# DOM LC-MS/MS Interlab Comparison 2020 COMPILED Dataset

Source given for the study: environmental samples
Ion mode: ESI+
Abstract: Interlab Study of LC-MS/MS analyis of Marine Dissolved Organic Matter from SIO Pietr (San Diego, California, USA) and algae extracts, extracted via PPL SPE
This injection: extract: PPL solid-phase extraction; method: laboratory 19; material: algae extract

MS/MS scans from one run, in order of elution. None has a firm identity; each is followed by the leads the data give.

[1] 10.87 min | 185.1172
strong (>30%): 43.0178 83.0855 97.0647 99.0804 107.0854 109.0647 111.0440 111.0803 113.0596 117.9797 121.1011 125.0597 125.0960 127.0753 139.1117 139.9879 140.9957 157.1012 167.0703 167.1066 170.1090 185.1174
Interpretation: Likely formula C10H16O3 ([M+H]+, ion C10H17O3+).
Fragment ions: 43.0178 C2H3O+; 83.0855 C6H11+; 97.0647 C6H9O+ (C4H8O2 lost); 99.0804 C6H11O+ (C4H6O2 lost); 107.0854 C8H11+ (C2H6O3 lost); 109.0647 C7H9O+ (C3H8O2 lost); 111.0440 C6H7O2+ (C4H10O lost); 111.0803 C7H11O+ (C3H6O2 lost); 113.0596 C6H9O2+ (C4H8O lost); 125.0597 C7H9O2+ (C3H8O lost); 127.0753 C7H11O2+ (C3H6O lost); 139.1117 C9H15O+ (CH2O2 lost); 167.1066 C10H15O2+ (H2O lost); 185.1174 precursor

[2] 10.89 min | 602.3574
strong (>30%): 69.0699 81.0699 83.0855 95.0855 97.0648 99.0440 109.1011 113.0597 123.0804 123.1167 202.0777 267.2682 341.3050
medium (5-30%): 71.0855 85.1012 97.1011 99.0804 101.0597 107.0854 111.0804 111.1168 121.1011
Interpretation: Tentatively the lipid SQMG 18:0 (C27H52O11S, [M+NH4]+). A better scan would help confirm this.
Fragment ions: 69.0699 C5H9+; 71.0855 C5H11+; 81.0699 C6H9+; 83.0855 C6H11+; 85.1012 C6H13+; 95.0855 C7H11+; 97.0648 C6H9O+; 97.1011 C7H13+; 99.0440 C5H7O2+; 99.0804 C6H11O+; 101.0597 C5H9O2+; 107.0854 C8H11+; 109.1011 C8H13+; 111.0804 C7H11O+; 111.1168 C8H15+; 113.0597 C6H9O2+; 267.2682 C18H35O+; 341.3050 C21H41O3+

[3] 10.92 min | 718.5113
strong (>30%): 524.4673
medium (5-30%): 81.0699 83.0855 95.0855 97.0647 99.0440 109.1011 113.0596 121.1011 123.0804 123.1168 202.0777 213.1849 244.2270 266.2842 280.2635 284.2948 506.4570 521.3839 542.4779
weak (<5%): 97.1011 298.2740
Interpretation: Likely formula C38H71NO11 ([M+H]+, ion C38H72NO11+).
Fragment ions: 81.0699 C6H9+; 83.0855 C6H11+; 95.0855 C7H11+; 97.0647 C6H9O+; 97.1011 C7H13+; 99.0440 C5H7O2+; 109.1011 C8H13+; 113.0596 C6H9O2+; 213.1849 C13H25O2+; 244.2270 C14H30NO2+; 266.2842 C18H36N+; 280.2635 C18H34NO+; 284.2948 C18H38NO+; 298.2740 C18H36NO2+; 506.4570 C32H60NO3+; 524.4673 C32H62NO4+; 542.4779 C32H64NO5+
Possible structures for C38H71NO11 [M+H]+ (probability): 12% CCCCCCCCCC=CCCCC(O)C(O)C(COC1OC(C(=O)O)C(O)C(O)C1O)NC(=O)C(O)CCCCCCCCCCCC (in silico); 88% not listed

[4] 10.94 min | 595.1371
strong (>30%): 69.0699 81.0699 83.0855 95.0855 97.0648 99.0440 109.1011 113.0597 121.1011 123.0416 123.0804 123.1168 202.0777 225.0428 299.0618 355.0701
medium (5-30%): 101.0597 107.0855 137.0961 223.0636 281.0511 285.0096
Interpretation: Small ions: 113.0597 C6H9O2+, 109.1011 C8H13+, 107.0855 C8H11+, 101.0597 C5H9O2+, 99.0440 C5H7O2+, 97.0648 C6H9O+, 95.0855 C7H11+, 83.0855 C6H11+, 81.0699 C6H9+, 69.0699 C5H9+. No formula scored well. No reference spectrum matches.

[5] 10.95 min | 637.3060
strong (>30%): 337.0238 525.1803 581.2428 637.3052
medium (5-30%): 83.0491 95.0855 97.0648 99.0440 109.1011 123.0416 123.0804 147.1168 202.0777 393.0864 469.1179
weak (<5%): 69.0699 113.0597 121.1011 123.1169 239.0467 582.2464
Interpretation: Tentatively CC(C)(C)c1ccc(OP2(=O)OCC3(CO2)COP(=O)(Oc2ccc(C(C)(C)C)cc2C(C)(C)C)OC3)c(C(C)(C)C)c1 (C33H50O8P2, [M+H]+). A better scan would help confirm this.
Fragment ions: 69.0699 C5H9+; 83.0491 C5H7O+; 95.0855 C7H11+; 97.0648 C6H9O+; 99.0440 C5H7O2+; 109.1011 C8H13+; 113.0597 C6H9O2+; 147.1168 C11H15+; 239.0467 C11H12O4P+; 337.0238 C11H15O8P2+; 393.0864 C15H23O8P2+; 469.1179 C21H27O8P2+; 525.1803 C25H35O8P2+; 581.2428 C29H43O8P2+ (C4H8 lost); 637.3052 precursor
Possible structures for C33H50O8P2 [M+H]+ (probability): 60% CC(C)(C)c1ccc(OP2(=O)OCC3(CO2)COP(=O)(Oc2ccc(C(C)(C)C)cc2C(C)(C)C)OC3)c(C(C)(C)C)c1; 40% not listed

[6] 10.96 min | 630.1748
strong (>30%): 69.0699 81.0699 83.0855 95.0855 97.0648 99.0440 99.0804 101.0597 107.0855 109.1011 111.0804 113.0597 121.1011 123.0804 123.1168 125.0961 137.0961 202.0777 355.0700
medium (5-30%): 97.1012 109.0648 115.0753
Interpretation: Likely siloxane background ion. A better scan would help confirm this.

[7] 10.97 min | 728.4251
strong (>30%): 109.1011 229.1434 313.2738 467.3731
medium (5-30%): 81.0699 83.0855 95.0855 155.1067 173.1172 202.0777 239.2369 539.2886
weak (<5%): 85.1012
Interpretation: Tentatively the lipid SQDG 25:1;O (C34H62O13S, [M+NH4]+).
Fragment ions: 81.0699 C6H9+; 83.0855 C6H11+; 85.1012 C6H13+; 95.0855 C7H11+; 109.1011 C8H13+; 155.1067 C9H15O2+; 173.1172 C9H17O3+; 229.1434 C12H21O4+; 239.2369 C16H31O+; 313.2738 C19H37O3+; 467.3731 C28H51O5+; 539.2886 C25H47O10S+

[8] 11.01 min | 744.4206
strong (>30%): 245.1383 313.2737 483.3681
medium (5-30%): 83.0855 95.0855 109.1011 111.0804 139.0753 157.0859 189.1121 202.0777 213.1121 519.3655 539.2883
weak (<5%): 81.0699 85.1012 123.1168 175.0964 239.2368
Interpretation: Likely formula C34H62O14S ([M+NH4]+, ion C34H66NO14S+). Likely class: Glycerolipids.
Fragment ions: 81.0699 C6H9+; 83.0855 C6H11+; 85.1012 C6H13+; 95.0855 C7H11+; 109.1011 C8H13+; 111.0804 C7H11O+; 139.0753 C8H11O2+; 157.0859 C8H13O3+; 175.0964 C8H15O4+; 189.1121 C9H17O4+; 213.1121 C11H17O4+; 239.2368 C16H31O+; 245.1383 C12H21O5+; 313.2737 C19H37O3+; 483.3681 C28H51O6+; 539.2883 C25H47O10S+

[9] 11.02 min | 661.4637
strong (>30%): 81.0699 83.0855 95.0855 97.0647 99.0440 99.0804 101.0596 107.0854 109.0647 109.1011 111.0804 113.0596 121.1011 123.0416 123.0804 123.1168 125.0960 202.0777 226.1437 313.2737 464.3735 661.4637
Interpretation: Candidate ion formulas, none certain: C31H65F3N4O5P+ (score 0.81, explains 100%); C34H65N2O10+ (score 0.17, explains 95%). Top candidate: [M+H]+ of C31H64F3N4O5P. If C31H65F3N4O5P+: main product ions: 123.0416 C5H6F3+, 113.0596 C6H9O2+, 109.1011 C8H13+, 107.0854 C8H11+, 101.0596 C5H9O2+, 99.0804 C6H11O+, 99.0440 C5H7O2+, 95.0855 C7H11+, 83.0855 C6H11+, 81.0699 C6H9+. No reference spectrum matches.

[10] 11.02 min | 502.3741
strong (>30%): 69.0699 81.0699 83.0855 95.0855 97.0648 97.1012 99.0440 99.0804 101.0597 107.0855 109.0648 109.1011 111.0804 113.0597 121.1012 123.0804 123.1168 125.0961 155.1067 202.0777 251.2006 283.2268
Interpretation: Tentative composition C27H52NO7+.
Fragment ions: 69.0699 C5H9+; 81.0699 C6H9+; 83.0855 C6H11+; 95.0855 C7H11+; 97.0648 C6H9O+; 97.1012 C7H13+; 99.0440 C5H7O2+; 99.0804 C6H11O+; 101.0597 C5H9O2+; 107.0855 C8H11+; 109.0648 C7H9O+; 109.1011 C8H13+; 111.0804 C7H11O+; 113.0597 C6H9O2+; 155.1067 C9H15O2+; 251.2006 C16H27O2+; 283.2268 C17H31O3+

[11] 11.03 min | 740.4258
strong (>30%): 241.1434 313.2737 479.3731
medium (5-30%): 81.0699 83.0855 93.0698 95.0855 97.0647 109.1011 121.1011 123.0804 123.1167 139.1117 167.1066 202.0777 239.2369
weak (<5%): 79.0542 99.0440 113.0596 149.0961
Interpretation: Likely formula C35H62O13S ([M+NH4]+, ion C35H66NO13S+). Likely class: Glycerolipids.
Fragment ions: 79.0542 C6H7+; 81.0699 C6H9+; 83.0855 C6H11+; 93.0698 C7H9+; 95.0855 C7H11+; 97.0647 C6H9O+; 99.0440 C5H7O2+; 109.1011 C8H13+; 113.0596 C6H9O2+; 139.1117 C9H15O+; 149.0961 C10H13O+; 167.1066 C10H15O2+; 239.2369 C16H31O+; 241.1434 C13H21O4+; 313.2737 C19H37O3+; 479.3731 C29H51O5+

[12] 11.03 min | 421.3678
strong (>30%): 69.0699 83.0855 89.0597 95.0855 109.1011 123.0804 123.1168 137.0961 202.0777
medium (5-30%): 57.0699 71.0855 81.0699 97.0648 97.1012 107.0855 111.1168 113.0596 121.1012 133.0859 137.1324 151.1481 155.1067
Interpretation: Likely formula C27H48O3 ([M+H]+, ion C27H49O3+).
Fragment ions: 57.0699 C4H9+; 69.0699 C5H9+; 71.0855 C5H11+; 81.0699 C6H9+; 83.0855 C6H11+; 95.0855 C7H11+; 97.0648 C6H9O+; 97.1012 C7H13+; 107.0855 C8H11+; 109.1011 C8H13+; 111.1168 C8H15+; 113.0596 C6H9O2+; 137.1324 C10H17+; 151.1481 C11H19+; 155.1067 C9H15O2+

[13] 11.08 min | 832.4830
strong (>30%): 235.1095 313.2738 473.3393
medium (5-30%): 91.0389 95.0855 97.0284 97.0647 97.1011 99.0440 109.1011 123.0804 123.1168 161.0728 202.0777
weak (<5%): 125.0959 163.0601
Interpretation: Small ions: 109.1011 C8H13+, 99.0440 C5H7O2+, 97.1011 C7H13+, 97.0647 C6H9O+, 97.0284 C5H5O2+, 95.0855 C7H11+, 91.0389 C3H7O3+. No formula scored well. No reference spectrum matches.

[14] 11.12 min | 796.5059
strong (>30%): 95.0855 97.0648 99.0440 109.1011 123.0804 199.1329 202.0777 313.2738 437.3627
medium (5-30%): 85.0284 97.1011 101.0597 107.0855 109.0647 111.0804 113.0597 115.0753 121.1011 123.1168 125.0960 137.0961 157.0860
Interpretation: Small ions: 157.0860 C8H13O3+, 115.0753 C6H11O2+, 113.0597 C6H9O2+, 111.0804 C7H11O+, 109.1011 C8H13+, 109.0647 C7H9O+, 107.0855 C8H11+, 101.0597 C5H9O2+, 99.0440 C5H7O2+, 97.1011 C7H13+, 97.0648 C6H9O+, 95.0855 C7H11+, 85.0284 C4H5O2+. No formula scored well. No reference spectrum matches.

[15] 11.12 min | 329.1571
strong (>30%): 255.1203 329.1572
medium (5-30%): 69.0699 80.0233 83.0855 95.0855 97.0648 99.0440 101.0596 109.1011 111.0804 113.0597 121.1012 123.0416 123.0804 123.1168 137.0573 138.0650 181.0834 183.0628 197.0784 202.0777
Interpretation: Likely formula C14H26O7 ([M+Na]+, ion C14H26NaO7+).
Fragment ions: 69.0699 C5H9+; 83.0855 C6H11+; 95.0855 C7H11+; 97.0648 C6H9O+; 99.0440 C5H7O2+; 101.0596 C5H9O2+; 109.1011 C8H13+; 111.0804 C7H11O+; 113.0597 C6H9O2+; 123.0416 C5H8NaO2+; 137.0573 C6H10NaO2+; 181.0834 C8H14NaO3+; 183.0628 C7H12NaO4+; 197.0784 C8H14NaO4+; 255.1203 C11H20NaO5+ (C3H6O2 lost); 329.1572 precursor

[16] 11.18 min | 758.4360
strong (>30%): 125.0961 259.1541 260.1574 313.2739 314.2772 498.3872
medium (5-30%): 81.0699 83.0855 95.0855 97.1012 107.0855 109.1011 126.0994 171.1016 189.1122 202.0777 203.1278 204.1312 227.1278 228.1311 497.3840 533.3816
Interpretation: Likely formula C35H64O14S ([M+NH4]+, ion C35H68NO14S+). Likely class: Glycerolipids. A better scan would help confirm this.
Fragment ions: 81.0699 C6H9+; 83.0855 C6H11+; 95.0855 C7H11+; 97.1012 C7H13+; 107.0855 C8H11+; 109.1011 C8H13+; 171.1016 C9H15O3+; 189.1122 C9H17O4+; 203.1278 C10H19O4+; 227.1278 C12H19O4+; 259.1541 C13H23O5+; 313.2739 C19H37O3+; 497.3840 C29H53O6+

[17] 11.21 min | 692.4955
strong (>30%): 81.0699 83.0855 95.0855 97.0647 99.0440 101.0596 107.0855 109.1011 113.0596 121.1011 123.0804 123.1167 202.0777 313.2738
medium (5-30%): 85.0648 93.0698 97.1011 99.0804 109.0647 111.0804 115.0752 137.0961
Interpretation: Small ions: 115.0752 C6H11O2+, 113.0596 C6H9O2+, 111.0804 C7H11O+, 109.1011 C8H13+, 109.0647 C7H9O+, 107.0855 C8H11+, 101.0596 C5H9O2+, 99.0804 C6H11O+, 99.0440 C5H7O2+, 97.1011 C7H13+, 97.0647 C6H9O+, 95.0855 C7H11+, 93.0698 C7H9+, 85.0648 C5H9O+, 83.0855 C6H11+, 81.0699 C6H9+. No formula scored well. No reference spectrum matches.

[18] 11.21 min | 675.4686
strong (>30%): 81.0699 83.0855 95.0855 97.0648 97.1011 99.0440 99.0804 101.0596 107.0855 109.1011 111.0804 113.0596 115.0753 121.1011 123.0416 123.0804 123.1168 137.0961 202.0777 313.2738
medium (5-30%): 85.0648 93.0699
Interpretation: Candidate ion formulas, none certain: C36H67O11+ (score 0.56, explains 95%). Top candidate: [M+H]+ of C36H66O11. If C36H67O11+: assigned ions: 313.2738 C19H37O3+, 115.0753 C6H11O2+, 113.0596 C6H9O2+, 111.0804 C7H11O+, 109.1011 C8H13+, 107.0855 C8H11+, 101.0596 C5H9O2+, 99.0804 C6H11O+, 99.0440 C5H7O2+, 97.1011 C7H13+, 97.0648 C6H9O+, 95.0855 C7H11+, 93.0699 C7H9+, 85.0648 C5H9O+, 83.0855 C6H11+, 81.0699 C6H9+. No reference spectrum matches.

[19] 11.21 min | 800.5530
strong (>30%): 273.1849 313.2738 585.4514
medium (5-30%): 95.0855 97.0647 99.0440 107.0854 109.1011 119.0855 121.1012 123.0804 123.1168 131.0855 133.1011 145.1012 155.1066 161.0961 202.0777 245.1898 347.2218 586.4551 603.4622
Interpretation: Small ions: 155.1066 C9H15O2+, 145.1012 C11H13+, 133.1011 C10H13+, 131.0855 C10H11+, 119.0855 C9H11+, 109.1011 C8H13+, 107.0854 C8H11+, 99.0440 C5H7O2+, 97.0647 C6H9O+, 95.0855 C7H11+. No formula scored well. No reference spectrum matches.

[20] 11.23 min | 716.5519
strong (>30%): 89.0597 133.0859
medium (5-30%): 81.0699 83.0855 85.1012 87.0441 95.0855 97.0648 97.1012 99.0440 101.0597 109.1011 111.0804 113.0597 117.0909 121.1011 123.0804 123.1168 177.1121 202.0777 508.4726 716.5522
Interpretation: Likely formula C36H74O12 ([M+NH4]+, ion C36H78NO12+).
Fragment ions: 81.0699 C6H9+; 83.0855 C6H11+; 85.1012 C6H13+; 87.0441 C4H7O2+; 89.0597 C4H9O2+; 95.0855 C7H11+; 97.0648 C6H9O+; 97.1012 C7H13+; 99.0440 C5H7O2+; 101.0597 C5H9O2+; 109.1011 C8H13+; 111.0804 C7H11O+; 113.0597 C6H9O2+; 117.0909 C6H13O2+; 133.0859 C6H13O3+; 177.1121 C8H17O4+; 716.5522 precursor
Possible structures for C36H74O12 [M+NH4]+ (probability): 14% CCCCCCCCCCCCCCOCCOCCOCCOCCOCCOCCOCCOCCOCCOCCOCCO; 86% not listed

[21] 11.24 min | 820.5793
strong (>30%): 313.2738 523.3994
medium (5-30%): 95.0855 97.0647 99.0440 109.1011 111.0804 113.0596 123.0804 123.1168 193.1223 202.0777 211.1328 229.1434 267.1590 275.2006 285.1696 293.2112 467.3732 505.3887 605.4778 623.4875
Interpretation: Small ions: 113.0596 C6H9O2+, 111.0804 C7H11O+, 109.1011 C8H13+, 99.0440 C5H7O2+, 97.0647 C6H9O+, 95.0855 C7H11+. No formula scored well. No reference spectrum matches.

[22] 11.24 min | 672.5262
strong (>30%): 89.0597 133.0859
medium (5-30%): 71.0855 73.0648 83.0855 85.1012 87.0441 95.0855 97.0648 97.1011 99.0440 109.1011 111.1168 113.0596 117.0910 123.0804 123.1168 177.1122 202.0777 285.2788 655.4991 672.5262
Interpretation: Likely formula C34H70O11 ([M+NH4]+, ion C34H74NO11+). Likely class: Organooxygen compounds.
Fragment ions: 71.0855 C5H11+; 73.0648 C4H9O+; 83.0855 C6H11+; 85.1012 C6H13+; 87.0441 C4H7O2+; 89.0597 C4H9O2+; 95.0855 C7H11+; 97.0648 C6H9O+; 97.1011 C7H13+; 99.0440 C5H7O2+; 109.1011 C8H13+; 111.1168 C8H15+; 113.0596 C6H9O2+; 117.0910 C6H13O2+; 133.0859 C6H13O3+; 177.1122 C8H17O4+; 285.2788 C18H37O2+; 655.4991 C34H71O11+ (NH3 lost); 672.5262 precursor
Possible structures for C34H70O11 [M+NH4]+ (probability): 40% CCCCCCCCCCCCCCOCCOCCOCCOCCOCCOCCOCCOCCOCCOCCO; 13% CCCCCCCOCCOCCOCCOCCOCCOCCOCCOCCOCCOCCOCCCCCCC; 47% not listed
